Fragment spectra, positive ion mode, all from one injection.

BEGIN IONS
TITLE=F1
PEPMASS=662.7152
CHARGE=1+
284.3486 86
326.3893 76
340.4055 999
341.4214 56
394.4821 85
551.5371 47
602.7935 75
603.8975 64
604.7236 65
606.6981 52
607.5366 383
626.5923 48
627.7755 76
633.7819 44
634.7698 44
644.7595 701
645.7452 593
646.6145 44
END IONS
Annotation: Likely inorganic or metal-containing ion. Retention time: 70.7 min.

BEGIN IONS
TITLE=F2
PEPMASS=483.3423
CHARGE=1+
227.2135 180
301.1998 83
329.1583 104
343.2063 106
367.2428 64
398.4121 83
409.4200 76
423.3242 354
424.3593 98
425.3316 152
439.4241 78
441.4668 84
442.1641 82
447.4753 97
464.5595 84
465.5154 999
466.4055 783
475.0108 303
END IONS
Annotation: Ion formula C29H48NaO4+; adduct and structure open. Another ion of the same compound would help confirm this. Retention time: 84.4 min.

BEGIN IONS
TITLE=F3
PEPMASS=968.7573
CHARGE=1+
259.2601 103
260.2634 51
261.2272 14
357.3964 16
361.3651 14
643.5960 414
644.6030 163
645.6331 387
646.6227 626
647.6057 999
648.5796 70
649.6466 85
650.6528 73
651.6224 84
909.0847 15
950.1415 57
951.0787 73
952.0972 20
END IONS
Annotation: Tentative composition C63H100NO6+. What was isolated is the M+2 isotope of that ion. Retention time: 70.5 min.

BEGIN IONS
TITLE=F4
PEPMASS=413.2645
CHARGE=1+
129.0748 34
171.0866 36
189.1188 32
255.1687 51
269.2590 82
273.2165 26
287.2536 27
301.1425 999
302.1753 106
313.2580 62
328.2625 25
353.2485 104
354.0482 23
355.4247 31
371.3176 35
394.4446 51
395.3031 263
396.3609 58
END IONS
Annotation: Tentative composition C24H38NaO4+. Retention time: 85.6 min.

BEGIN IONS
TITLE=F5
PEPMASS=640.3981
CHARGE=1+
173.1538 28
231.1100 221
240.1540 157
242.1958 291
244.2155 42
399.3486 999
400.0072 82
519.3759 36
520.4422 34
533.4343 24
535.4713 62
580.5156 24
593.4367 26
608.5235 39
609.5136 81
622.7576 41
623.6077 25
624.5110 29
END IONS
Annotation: Ion formula C42H50N5O+; adduct and structure open. A better scan would help confirm this. Retention time: 68.6 min.

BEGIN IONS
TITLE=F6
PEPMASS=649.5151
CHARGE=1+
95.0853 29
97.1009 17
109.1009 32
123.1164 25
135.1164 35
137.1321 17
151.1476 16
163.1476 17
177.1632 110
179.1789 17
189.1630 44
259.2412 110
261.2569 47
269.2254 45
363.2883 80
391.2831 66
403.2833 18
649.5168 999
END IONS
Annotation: Small ions: 163.1476 C12H19+, 151.1476 C11H19+, 137.1321 C10H17+, 135.1164 C10H15+, 123.1164 C9H15+, 109.1009 C8H13+, 97.1009 C7H13+, 95.0853 C7H11+. Tentative formulas, best first: C43H69O4+, score 0.34. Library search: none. Retention time: 72.4 min.

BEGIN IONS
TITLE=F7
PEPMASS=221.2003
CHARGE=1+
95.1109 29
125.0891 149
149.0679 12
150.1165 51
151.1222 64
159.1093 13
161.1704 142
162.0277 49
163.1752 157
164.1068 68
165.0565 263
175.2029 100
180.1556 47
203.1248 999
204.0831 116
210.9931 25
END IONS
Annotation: Small ions: 151.1222 C9H15N2+. No confident formula. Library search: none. Retention time: 85.2 min.

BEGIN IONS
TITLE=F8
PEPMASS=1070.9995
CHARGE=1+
687.7173 87
715.7653 999 C50H99O+
716.8066 20
743.7732 100
771.8513 11
1053.3260 31
1054.1361 150
END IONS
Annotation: Ion C69H132NO6+, likely [M+NH4]+ of C69H128O6; structure open. Class: Glycerolipids. A better scan would help confirm this. Retention time: 74.3 min.

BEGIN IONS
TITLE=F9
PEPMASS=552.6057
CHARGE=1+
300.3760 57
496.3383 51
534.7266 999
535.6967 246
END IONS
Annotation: Tentative composition C37H78NO+. Retention time: 73.5 min.

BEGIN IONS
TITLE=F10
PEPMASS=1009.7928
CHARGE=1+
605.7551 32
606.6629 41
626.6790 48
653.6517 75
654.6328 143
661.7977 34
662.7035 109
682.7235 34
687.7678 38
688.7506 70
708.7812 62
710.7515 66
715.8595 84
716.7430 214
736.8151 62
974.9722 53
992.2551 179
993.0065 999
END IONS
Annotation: Tentative composition C65H105N2O6+. Another ion of the same compound would help confirm this. Much of the strong signal is not assigned to this ion. Retention time: 72.1 min.

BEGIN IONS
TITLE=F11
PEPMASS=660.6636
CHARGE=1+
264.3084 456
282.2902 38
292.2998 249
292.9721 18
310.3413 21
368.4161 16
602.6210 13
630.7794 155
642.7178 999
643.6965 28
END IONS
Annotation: Ion formula C44H86NO2+; adduct and structure open. A better scan would help confirm this. Much of the strong signal is not assigned to this ion. Retention time: 66.7 min.

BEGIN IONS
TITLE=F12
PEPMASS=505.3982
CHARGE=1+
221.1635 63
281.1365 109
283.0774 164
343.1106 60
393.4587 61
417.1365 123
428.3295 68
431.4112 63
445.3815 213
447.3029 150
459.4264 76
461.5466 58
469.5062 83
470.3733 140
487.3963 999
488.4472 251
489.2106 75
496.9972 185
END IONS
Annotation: Tentative composition C30H53N2O4+. Much of the strong signal is not assigned to this ion. Retention time: 79.8 min.

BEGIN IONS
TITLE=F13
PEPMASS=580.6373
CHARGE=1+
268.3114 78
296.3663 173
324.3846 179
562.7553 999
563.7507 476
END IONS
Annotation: Likely inorganic or metal-containing ion. Retention time: 71.8 min.

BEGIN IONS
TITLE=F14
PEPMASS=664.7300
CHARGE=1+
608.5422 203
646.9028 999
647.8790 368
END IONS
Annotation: Likely inorganic or metal-containing ion. Retention time: 75.1 min.

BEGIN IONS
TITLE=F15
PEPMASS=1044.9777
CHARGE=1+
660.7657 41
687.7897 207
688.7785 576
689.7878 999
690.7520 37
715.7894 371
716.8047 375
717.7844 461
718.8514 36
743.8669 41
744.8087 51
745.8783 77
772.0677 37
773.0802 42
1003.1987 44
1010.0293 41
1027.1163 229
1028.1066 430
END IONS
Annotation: Tentative composition C67H128NO6+. What was isolated is the M+2 isotope of that ion. Retention time: 73.9 min.

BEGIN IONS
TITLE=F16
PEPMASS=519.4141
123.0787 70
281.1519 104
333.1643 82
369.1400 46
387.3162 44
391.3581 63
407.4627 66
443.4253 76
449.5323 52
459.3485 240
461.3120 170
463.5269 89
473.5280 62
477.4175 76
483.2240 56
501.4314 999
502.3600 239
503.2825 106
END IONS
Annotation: Tentative composition C31H55N2O4+. Another ion of the same compound would help confirm this. Much of the strong signal is not assigned to this ion. Retention time: 87.2 min.

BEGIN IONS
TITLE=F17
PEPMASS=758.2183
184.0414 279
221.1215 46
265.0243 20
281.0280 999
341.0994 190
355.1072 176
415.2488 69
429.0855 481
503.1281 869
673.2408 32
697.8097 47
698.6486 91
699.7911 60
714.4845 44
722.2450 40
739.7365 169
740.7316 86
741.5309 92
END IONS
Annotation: Likely siloxane background ion. A better scan would help confirm this. Retention time: 90.1 min.

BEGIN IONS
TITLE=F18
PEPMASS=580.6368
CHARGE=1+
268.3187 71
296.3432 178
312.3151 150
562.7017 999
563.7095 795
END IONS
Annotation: Likely inorganic or metal-containing ion. Retention time: 79.3 min.

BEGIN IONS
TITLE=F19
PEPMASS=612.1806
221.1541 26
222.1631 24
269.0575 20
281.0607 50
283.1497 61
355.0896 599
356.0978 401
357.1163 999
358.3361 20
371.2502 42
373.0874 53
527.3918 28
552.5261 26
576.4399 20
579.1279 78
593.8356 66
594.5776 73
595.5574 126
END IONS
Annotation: Tentative formulas, best first: C29H30N3O12+, score 0.11. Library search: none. Retention time: 82.9 min.

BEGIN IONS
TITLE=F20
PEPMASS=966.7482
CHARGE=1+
95.0853 106 C7H11+
109.1008 116 C8H13+
123.1163 85 C9H15+
135.1162 133 C10H15+
151.1473 74 C11H19+
163.1476 100 C12H19+
165.1631 76 C12H21+
173.1318 514 C13H17+
177.1630 590 C13H21+
189.1630 215 C14H21+
205.1943 101 C15H25+
255.2093 110 C19H27+
259.2409 999 C19H31+
261.2565 204 C19H33+
357.2408 96 C23H33O3+
643.4701 201 C43H63O4+
645.4857 320 C43H65O4+
649.5167 156 C43H69O4+
END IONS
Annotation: Ion C63H100NO6+, likely [M+NH4]+ of C63H96O6; structure open. Retention time: 71.2 min.

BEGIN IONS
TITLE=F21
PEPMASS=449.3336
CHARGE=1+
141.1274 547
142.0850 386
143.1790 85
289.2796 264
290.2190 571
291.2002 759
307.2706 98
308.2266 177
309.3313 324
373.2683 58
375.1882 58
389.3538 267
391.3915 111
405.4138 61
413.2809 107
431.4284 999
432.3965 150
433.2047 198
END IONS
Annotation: Small ions: 143.1790 C10H23+, 141.1274 C9H17O+. No confident formula. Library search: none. Retention time: 89.9 min.

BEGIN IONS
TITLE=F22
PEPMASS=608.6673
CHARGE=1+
253.2521 6 C17H33O+
284.2575 5
296.3302 37 C20H42N+
323.3297 5 C22H43O+
340.3203 11
352.3924 35 C24H50N+
354.3361 10
356.3876 6 C23H50NO+
410.3978 6
548.6135 9 C38H78N+ loss of C3H8O
580.6371 5 C39H82NO+ loss of C2H4
590.5975 11
590.6722 23
591.6631 6
608.6683 999 C41H86NO+ precursor
END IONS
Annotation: Tentative composition C41H86NO+. Retention time: 66.7 min.
Possible structures for C41H86NO [M]+ (probability): 4-hydroxybutyl-methyl-dioctadecylazanium, CCCCCCCCCCCCCCCCCC[N+](C)(CCCCO)CCCCCCCCCCCCCCCCCC, p=13%; ethyl-(2-hydroxyethyl)-nonadecyl-octadecylazanium, CCCCCCCCCCCCCCCCCCC[N+](CC)(CCO)CCCCCCCCCCCCCCCCCC, p=7%; something else, p=80%

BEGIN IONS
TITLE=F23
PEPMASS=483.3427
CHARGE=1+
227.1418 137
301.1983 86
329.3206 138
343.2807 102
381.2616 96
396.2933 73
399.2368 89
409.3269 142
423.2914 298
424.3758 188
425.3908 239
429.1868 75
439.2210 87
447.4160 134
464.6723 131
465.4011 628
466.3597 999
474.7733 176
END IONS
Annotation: Tentative composition C29H48NaO4+. Another ion of the same compound would help confirm this. Retention time: 85.7 min.

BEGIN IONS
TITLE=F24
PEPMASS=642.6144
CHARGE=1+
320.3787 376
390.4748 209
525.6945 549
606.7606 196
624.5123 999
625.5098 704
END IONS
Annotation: Tentative composition C43H80NO2+. A better scan would help confirm this. Retention time: 72.7 min.

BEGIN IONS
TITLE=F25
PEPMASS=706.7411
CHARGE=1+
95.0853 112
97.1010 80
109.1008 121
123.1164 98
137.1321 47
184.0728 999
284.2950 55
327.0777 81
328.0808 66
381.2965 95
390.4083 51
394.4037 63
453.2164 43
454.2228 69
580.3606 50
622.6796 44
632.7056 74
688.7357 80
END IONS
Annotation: Small ions: 123.1164 C9H15+, 109.1008 C8H13+, 97.1010 C7H13+, 95.0853 C7H11+. No confident formula. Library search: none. Retention time: 69.2 min.

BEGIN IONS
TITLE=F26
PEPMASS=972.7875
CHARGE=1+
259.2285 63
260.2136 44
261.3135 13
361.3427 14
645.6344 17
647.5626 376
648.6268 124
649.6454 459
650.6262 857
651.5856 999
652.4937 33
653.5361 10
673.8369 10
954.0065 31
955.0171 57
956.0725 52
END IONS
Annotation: Tentative composition C63H104NO6+. What was isolated is the M+2 isotope of that ion. Retention time: 72.3 min.

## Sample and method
Source: Homo sapiens
Acquired on: LTQ Orbitrap Velos
Treatment: icMERS-CoV infection
Material: primary lung fibroblasts
Method: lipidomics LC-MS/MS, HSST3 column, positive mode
Time: 0 h
Project: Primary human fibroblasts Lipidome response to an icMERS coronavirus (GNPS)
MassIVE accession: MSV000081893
